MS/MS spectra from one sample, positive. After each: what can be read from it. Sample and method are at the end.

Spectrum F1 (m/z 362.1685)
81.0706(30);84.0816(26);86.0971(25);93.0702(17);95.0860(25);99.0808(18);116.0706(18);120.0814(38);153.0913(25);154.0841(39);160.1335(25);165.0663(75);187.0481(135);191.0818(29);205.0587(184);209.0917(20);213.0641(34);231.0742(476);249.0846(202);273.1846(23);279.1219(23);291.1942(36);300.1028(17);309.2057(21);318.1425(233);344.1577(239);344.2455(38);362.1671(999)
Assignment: Neutral losses: H2O to 344.1577. Small ions: 160.1335 C8H18NO2+, 120.0814 C8H10N+, 95.0860 C7H11+, 86.0971 C5H12N+, 84.0816 C5H10N+, 81.0706 C6H9+. Ranked ion formulas (unconfirmed): C16H25N3NaO5+, score 0.35. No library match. RT = 267 s

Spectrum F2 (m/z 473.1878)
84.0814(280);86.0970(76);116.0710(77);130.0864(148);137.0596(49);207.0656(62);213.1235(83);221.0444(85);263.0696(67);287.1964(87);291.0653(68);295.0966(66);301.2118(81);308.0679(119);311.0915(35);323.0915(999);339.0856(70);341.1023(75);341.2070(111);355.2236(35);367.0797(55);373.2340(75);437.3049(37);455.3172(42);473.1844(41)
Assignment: Small ions: 116.0710 C5H10NO2+, 86.0970 C5H12N+, 84.0814 C5H10N+. Often a marker: 84.0814 (lysine or pipecolate immonium); isomers are possible. Ranked ion formulas (unconfirmed): C19H29N4O10+, score 0.46. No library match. RT = 233 s

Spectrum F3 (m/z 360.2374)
84.0815(246) "C5H10N+";86.0970(214) "C5H12N+";88.0763(216) "C4H10NO+";100.0763(94) "C5H10NO+";112.0762(95) "C6H10NO+";116.0710(338) "C5H10NO2+";120.0810(166) "C8H10N+";128.0709(104) "C6H10NO2+";130.0865(232) "C6H12NO2+";140.0706(120) "C7H10NO2+";155.1180(165);156.1024(111) "C8H14NO2+";156.1213(94);166.0862(92) "C9H12NO2+";174.1130(203) "C8H16NO3+";202.1440(92) "C10H20NO3+";215.1032(263);244.1553(108) "C12H22NO4+";245.1117(137);246.1168(184);254.1751(194) "C14H24NO3+";299.1526(150);300.1799(91) "C15H26NO5+ (C3H8O lost)";306.2070(150) "C18H28NO3+ (3 H2O lost)";314.1933(104);324.2170(201) "C18H30NO4+ (2 H2O lost)";342.2286(476) "C18H32NO5+ (H2O lost)";360.2371(999) "C18H34NO6+ precursor"
Assignment: Best ion formula, uncertain: C18H34NO6+. This scan alone may not settle the call. (p = 0.75). RT = 213 s

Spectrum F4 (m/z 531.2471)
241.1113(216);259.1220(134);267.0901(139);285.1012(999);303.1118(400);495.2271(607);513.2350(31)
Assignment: Neutral losses: 2 H2O to 495.2271. Ranked ion formulas (unconfirmed): C29H36N2NaO6+, score 0.28. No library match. RT = 285 s

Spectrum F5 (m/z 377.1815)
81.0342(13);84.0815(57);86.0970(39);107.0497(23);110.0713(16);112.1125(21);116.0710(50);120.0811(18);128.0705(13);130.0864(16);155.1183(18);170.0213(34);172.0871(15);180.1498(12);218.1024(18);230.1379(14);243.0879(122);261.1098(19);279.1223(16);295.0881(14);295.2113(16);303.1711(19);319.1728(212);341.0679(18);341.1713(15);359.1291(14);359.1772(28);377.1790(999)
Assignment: Small ions: 172.0871 C10H10N3+, 155.1183 C8H15N2O+, 120.0811 C8H10N+, 116.0710 C5H10NO2+, 112.1125 C7H14N+, 110.0713 C5H8N3+, 107.0497 C7H7O+, 86.0970 C5H12N+, 84.0815 C5H10N+, 81.0342 C5H5O+. Often a marker: 86.0970 (leucine or isoleucine immonium), 84.0815 (lysine or pipecolate immonium); isomers are possible. Formula: undetermined. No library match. RT = 213 s

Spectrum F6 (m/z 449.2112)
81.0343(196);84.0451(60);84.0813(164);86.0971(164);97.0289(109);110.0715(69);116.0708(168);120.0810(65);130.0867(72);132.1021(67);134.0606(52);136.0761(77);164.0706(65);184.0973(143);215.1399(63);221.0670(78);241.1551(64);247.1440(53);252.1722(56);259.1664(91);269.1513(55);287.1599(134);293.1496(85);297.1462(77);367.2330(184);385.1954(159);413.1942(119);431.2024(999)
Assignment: Neutral losses: H2O to 431.2024, CH2O2 + H2O to 385.1954, C6H10O5 to 287.1599. Small ions: 136.0761 C8H10NO+, 132.1021 C6H14NO2+, 130.0867 C6H12NO2+, 120.0810 C8H10N+, 116.0708 C5H10NO2+, 110.0715 C5H8N3+, 97.0289 C5H5O2+, 86.0971 C5H12N+, 84.0813 C5H10N+, 84.0451 C4H6NO+, 81.0343 C5H5O+. Often a marker: 86.0971 (leucine or isoleucine immonium), 84.0813 (lysine or pipecolate immonium); isomers are possible. Ranked ion formulas (unconfirmed): C19H33N2O10+, score 0.35. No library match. RT = 210 s

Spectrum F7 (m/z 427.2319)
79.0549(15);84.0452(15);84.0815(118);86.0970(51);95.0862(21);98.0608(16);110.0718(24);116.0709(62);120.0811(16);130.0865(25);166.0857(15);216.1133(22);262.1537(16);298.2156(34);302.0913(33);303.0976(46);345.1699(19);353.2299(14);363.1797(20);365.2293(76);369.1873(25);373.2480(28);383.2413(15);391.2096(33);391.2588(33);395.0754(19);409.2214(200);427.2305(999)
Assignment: Neutral losses: H2O to 409.2214. Small ions: 130.0865 C6H12NO2+, 120.0811 C8H10N+, 116.0709 C5H10NO2+, 98.0608 C5H8NO+, 95.0862 C7H11+, 86.0970 C5H12N+, 84.0815 C5H10N+, 84.0452 C4H6NO+, 79.0549 C6H7+. Often a marker: 86.0970 (leucine or isoleucine immonium), 84.0815 (lysine or pipecolate immonium); isomers are possible. Formula: undetermined. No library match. RT = 258 s

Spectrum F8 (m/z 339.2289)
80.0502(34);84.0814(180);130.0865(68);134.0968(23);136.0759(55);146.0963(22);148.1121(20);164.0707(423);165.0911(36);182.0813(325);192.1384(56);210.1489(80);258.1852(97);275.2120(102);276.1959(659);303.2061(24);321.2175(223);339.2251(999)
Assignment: Ranked ion formulas (unconfirmed): C18H31N2O4+, score 0.87. Top candidate: [M+H]+ of C18H30N2O4. Assuming C18H31N2O4+: fragments: 321.2175 C18H29N2O3+, 276.1959 C17H26NO2+, 275.2120 C17H27N2O+, 258.1852 C17H24NO+, 210.1489 C12H20NO2+, 192.1384 C12H18NO+, 182.0813 C9H12NO3+, 165.0911 C10H13O2+, 164.0707 C9H10NO2+, 136.0759 C8H10NO+, 130.0865 C6H12NO2+, 84.0814 C5H10N+, 80.0502 C5H6N+. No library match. RT = 280 s

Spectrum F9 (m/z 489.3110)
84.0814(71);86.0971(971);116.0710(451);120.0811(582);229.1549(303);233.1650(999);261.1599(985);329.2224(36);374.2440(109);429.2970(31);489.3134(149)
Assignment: Small ions: 120.0811 C8H10N+, 116.0710 C5H10NO2+, 86.0971 C5H12N+, 84.0814 C5H10N+. Often a marker: 120.0811 (phenylalanine immonium), 86.0971 (leucine or isoleucine immonium); isomers are possible. Ranked ion formulas (unconfirmed): C31H41N2O3+, score 0.49. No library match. RT = 302 s

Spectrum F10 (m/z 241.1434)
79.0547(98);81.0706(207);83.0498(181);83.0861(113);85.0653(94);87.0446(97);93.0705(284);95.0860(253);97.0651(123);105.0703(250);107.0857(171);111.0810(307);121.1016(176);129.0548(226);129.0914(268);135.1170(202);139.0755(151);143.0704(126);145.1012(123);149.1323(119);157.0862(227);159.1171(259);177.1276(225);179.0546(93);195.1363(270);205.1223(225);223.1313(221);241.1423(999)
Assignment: Neutral losses: 2 H2O to 205.1223, CH2O2 + H2O to 177.1276, C6H10O4 to 95.0860. Small ions: 157.0862 C8H13O3+, 149.1323 C11H17+, 135.1170 C10H15+, 129.0914 C7H13O2+, 129.0548 C6H9O3+, 121.1016 C9H13+, 111.0810 C7H11O+, 107.0857 C8H11+, 105.0703 C8H9+, 97.0651 C6H9O+, 95.0860 C7H11+, 93.0705 C7H9+, 87.0446 C4H7O2+, 85.0653 C5H9O+, 83.0861 C6H11+, 83.0498 C5H7O+, 81.0706 C6H9+, 79.0547 C6H7+. Formula: undetermined. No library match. RT = 262 s

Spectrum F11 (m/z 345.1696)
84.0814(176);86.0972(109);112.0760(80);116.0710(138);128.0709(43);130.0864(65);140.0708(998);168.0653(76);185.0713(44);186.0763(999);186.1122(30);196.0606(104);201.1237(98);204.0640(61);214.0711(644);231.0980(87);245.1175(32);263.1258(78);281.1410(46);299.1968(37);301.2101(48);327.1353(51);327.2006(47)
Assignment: Small ions: 116.0710 C5H10NO2+, 112.0760 C6H10NO+, 86.0972 C5H12N+, 84.0814 C5H10N+. Often a marker: 84.0814 (lysine or pipecolate immonium); isomers are possible. Formula: undetermined. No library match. RT = 209 s

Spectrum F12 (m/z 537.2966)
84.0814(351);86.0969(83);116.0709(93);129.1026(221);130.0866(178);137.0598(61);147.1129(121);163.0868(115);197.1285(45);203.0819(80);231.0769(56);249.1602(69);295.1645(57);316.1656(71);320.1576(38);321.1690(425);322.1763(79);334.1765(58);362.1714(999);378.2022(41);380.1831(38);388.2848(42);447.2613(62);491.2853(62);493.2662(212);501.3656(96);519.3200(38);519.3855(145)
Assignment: Small ions: 147.1129 C6H15N2O2+, 130.0866 C6H12NO2+, 129.1026 C6H13N2O+, 116.0709 C5H10NO2+, 86.0969 C5H12N+, 84.0814 C5H10N+. Often a marker: 84.0814 (lysine or pipecolate immonium); isomers are possible. Ranked ion formulas (unconfirmed): C31H41N2O6+, score 0.17. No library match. RT = 302 s

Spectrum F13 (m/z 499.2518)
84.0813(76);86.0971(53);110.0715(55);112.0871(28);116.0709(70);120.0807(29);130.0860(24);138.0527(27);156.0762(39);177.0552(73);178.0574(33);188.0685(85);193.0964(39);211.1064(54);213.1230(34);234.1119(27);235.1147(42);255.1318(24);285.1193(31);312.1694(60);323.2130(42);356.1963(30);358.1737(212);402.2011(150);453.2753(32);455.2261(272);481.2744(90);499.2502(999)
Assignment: Small ions: 120.0807 C8H10N+, 116.0709 C5H10NO2+, 112.0871 C5H10N3+, 110.0715 C5H8N3+, 86.0971 C5H12N+, 84.0813 C5H10N+. Often a marker: 110.0715 (histidine immonium), 86.0971 (leucine or isoleucine immonium), 84.0813 (lysine or pipecolate immonium); isomers are possible. Formula: undetermined. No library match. RT = 261 s

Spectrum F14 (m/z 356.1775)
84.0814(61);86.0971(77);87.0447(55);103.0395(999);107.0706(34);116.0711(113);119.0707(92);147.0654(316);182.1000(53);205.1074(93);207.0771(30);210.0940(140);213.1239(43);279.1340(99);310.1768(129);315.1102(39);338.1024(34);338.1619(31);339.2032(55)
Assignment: Small ions: 119.0707 C5H11O3+, 116.0711 C5H10NO2+, 103.0395 C4H7O3+, 87.0447 C4H7O2+, 86.0971 C5H12N+, 84.0814 C5H10N+. Formula: undetermined. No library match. RT = 247 s

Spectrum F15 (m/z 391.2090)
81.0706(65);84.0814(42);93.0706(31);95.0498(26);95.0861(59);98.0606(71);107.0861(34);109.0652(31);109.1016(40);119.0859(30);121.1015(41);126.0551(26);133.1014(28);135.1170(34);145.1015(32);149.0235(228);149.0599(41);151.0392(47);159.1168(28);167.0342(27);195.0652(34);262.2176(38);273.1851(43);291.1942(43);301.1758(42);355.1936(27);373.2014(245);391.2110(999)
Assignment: Small ions: 159.1168 C12H15+, 145.1015 C11H13+, 135.1170 C10H15+, 133.1014 C10H13+, 121.1015 C9H13+, 119.0859 C9H11+, 109.1016 C8H13+, 109.0652 C7H9O+, 107.0861 C8H11+, 98.0606 C5H8NO+, 95.0861 C7H11+, 95.0498 C6H7O+, 93.0706 C7H9+, 84.0814 C5H10N+, 81.0706 C6H9+. Often a marker: 84.0814 (lysine or pipecolate immonium); isomers are possible. Formula: undetermined. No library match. RT = 295 s

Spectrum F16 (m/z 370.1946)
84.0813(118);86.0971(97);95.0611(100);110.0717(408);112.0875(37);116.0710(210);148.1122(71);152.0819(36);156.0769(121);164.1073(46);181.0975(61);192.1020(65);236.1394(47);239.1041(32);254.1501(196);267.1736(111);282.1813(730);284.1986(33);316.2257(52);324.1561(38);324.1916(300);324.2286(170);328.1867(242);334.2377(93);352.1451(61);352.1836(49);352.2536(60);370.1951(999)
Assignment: Small ions: 164.1073 C10H14NO+, 156.0769 C6H10N3O2+, 148.1122 C10H14N+, 116.0710 C5H10NO2+, 95.0611 C5H7N2+, 86.0971 C5H12N+, 84.0813 C5H10N+. Often a marker: 84.0813 (lysine or pipecolate immonium); isomers are possible. Formula: undetermined. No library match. RT = 210 s

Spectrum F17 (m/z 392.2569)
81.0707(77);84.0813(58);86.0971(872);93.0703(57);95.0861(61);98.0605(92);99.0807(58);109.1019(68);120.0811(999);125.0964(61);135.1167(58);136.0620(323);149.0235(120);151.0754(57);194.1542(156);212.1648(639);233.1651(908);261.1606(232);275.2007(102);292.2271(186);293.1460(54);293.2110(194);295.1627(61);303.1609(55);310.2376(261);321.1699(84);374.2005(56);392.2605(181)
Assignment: Small ions: 136.0620 C5H6N5+, 135.1167 C10H15+, 125.0964 C8H13O+, 120.0811 C8H10N+, 109.1019 C8H13+, 99.0807 C6H11O+, 98.0605 C5H8NO+, 95.0861 C7H11+, 93.0703 C7H9+, 86.0971 C5H12N+, 84.0813 C5H10N+, 81.0707 C6H9+. Often a marker: 136.0620 (protonated adenine), 120.0811 (phenylalanine immonium), 86.0971 (leucine or isoleucine immonium); isomers are possible. Formula: undetermined. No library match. RT = 289 s

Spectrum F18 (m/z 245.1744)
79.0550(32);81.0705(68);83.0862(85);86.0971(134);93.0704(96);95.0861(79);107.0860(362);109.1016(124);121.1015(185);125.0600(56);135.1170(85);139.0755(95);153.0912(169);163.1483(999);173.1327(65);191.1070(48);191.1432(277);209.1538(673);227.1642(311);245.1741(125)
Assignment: Neutral losses: H2O to 227.1642, 2 H2O to 209.1538, 3 H2O to 191.1432. Small ions: 109.1016 C8H13+, 95.0861 C7H11+, 86.0971 C5H12N+, 83.0862 C6H11+, 81.0705 C6H9+. Formula: undetermined. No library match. RT = 255 s

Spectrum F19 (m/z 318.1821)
86.0971(77) "C5H12N+";132.0810(35);147.0917(38);176.0946(54);188.0707(80) "C11H10NO2+";193.0973(286) "C10H13N2O2+";194.1051(999) "C10H14N2O2+•";205.0974(57) "C11H13N2O2+";318.1817(631) "C17H24N3O3+ precursor"
Assignment: Best ion formula, uncertain: C17H24N3O3+. (p = 0.82). RT = 239 s

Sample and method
Species: Mus musculus
Acquired on: Q Exactive
Study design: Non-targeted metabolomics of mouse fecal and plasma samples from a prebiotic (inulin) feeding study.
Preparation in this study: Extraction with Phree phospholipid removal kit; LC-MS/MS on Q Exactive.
Material: feces
Extract: Phree phospholipid removal kit
Treatment: inulin prebiotic
Title: Plasma and Fecal Samples
